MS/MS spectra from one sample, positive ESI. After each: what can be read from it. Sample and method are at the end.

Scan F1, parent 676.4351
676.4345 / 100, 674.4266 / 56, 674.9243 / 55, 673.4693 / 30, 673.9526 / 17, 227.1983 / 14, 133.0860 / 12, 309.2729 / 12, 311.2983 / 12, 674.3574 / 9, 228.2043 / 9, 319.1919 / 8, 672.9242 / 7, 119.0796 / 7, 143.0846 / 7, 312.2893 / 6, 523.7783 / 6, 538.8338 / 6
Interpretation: By mass alone: 143.0846 C11H11+, 133.0860 C6H13O3+. Often a marker: 133.0860 (polyethylene glycol unit); isomers are possible. No formula scored well. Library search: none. Retention time: 497 s.

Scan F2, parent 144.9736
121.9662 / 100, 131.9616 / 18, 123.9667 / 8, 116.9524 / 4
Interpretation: Likely inorganic or metal-containing ion. Confidence 0.80. Retention time: 631 s.

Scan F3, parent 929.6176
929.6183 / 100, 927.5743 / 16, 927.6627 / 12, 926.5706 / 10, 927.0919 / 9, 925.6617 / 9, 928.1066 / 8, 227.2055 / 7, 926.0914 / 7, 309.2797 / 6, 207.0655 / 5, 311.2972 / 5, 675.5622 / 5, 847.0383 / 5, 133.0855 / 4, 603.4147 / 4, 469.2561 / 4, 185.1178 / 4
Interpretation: By mass alone: 133.0855 C6H13O3+. Often a marker: 133.0855 (polyethylene glycol unit); isomers are possible. No formula scored well. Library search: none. Retention time: 512 s.

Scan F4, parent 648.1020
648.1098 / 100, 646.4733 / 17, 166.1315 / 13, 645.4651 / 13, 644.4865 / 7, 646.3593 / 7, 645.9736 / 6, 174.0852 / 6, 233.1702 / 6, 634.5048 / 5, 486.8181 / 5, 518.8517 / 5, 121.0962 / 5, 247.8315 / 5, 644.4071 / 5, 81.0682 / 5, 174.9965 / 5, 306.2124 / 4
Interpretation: By mass alone: 121.0962 C4H13N2O2+. No formula scored well. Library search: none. Retention time: 557 s.

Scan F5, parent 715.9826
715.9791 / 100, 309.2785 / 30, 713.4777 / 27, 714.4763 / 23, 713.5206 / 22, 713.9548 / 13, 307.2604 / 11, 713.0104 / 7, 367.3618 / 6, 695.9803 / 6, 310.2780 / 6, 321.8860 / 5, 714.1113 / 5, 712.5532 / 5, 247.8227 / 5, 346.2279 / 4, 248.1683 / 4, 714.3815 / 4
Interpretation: No formula scored well. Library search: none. Retention time: 534 s.
